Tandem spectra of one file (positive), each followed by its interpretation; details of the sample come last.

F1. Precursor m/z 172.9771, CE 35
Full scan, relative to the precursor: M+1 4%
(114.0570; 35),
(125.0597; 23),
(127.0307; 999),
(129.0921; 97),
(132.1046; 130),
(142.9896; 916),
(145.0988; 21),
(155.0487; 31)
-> Likely inorganic or metal-containing ion. This scan alone may not settle the call. Confidence 0.78. Observed at 448 s.

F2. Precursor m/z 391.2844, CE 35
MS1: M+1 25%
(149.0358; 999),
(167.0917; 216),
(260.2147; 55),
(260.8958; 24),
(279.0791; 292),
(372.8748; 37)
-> Likely siloxane background ion. This scan alone may not settle the call. Confidence 0.93. Observed at 449 s.

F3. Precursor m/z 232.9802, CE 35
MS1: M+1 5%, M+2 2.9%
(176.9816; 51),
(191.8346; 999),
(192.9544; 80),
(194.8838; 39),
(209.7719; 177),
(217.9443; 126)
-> Likely inorganic or metal-containing ion. This scan alone may not settle the call. Confidence 0.78. Observed at 450 s.

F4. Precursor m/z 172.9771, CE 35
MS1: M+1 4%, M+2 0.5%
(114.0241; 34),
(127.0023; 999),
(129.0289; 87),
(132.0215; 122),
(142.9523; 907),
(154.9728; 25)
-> Likely inorganic or metal-containing ion. This scan alone may not settle the call. Confidence 0.78. Observed at 450 s.

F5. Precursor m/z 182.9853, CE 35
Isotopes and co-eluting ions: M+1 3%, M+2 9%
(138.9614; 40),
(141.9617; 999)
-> Likely inorganic or metal-containing ion. Confidence 0.65. Observed at 450 s.

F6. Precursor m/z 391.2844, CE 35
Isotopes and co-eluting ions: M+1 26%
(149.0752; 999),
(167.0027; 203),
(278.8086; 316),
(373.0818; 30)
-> Likely siloxane background ion. This scan alone may not settle the call. Confidence 0.93. Observed at 451 s.

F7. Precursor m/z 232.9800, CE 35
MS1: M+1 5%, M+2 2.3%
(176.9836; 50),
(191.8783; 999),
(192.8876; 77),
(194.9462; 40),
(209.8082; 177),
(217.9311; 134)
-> Likely inorganic or metal-containing ion. This scan alone may not settle the call. Confidence 0.78. Observed at 452 s.

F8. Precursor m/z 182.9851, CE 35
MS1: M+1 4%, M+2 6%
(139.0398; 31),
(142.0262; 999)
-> Likely inorganic or metal-containing ion. This scan alone may not settle the call. Confidence 0.78. Observed at 452 s.

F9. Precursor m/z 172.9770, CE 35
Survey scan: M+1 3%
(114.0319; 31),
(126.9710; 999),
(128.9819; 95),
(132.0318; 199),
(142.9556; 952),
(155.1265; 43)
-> Likely inorganic or metal-containing ion. Confidence 0.65. Observed at 453 s.

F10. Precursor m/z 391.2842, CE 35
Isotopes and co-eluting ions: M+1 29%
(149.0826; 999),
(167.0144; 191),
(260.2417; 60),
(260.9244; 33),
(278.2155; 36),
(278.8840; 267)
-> Likely siloxane background ion. This scan alone may not settle the call. Confidence 0.93. Observed at 453 s.

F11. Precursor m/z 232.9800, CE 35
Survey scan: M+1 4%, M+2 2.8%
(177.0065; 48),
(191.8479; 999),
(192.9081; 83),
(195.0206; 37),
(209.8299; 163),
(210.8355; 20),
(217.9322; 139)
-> Likely inorganic or metal-containing ion. Confidence 0.65. Observed at 454 s.

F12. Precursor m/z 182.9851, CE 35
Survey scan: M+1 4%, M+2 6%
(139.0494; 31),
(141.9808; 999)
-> Likely inorganic or metal-containing ion. This scan alone may not settle the call. Confidence 0.78. Observed at 455 s.

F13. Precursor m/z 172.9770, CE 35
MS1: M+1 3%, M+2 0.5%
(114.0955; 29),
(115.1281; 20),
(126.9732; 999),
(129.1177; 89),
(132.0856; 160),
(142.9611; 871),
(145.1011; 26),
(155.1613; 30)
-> Likely inorganic or metal-containing ion. This scan alone may not settle the call. Confidence 0.78. Observed at 456 s.

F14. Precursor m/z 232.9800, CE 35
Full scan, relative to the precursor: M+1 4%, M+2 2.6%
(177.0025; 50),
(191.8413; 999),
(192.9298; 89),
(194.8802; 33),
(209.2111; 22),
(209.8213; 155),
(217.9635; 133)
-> Likely inorganic or metal-containing ion. This scan alone may not settle the call. Confidence 0.78. Observed at 457 s.

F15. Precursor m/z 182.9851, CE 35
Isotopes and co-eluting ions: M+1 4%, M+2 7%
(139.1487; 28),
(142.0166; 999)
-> Likely inorganic or metal-containing ion. This scan alone may not settle the call. Confidence 0.78. Observed at 457 s.

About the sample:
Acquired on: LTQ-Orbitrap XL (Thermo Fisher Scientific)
Sample: a blank or control run
Data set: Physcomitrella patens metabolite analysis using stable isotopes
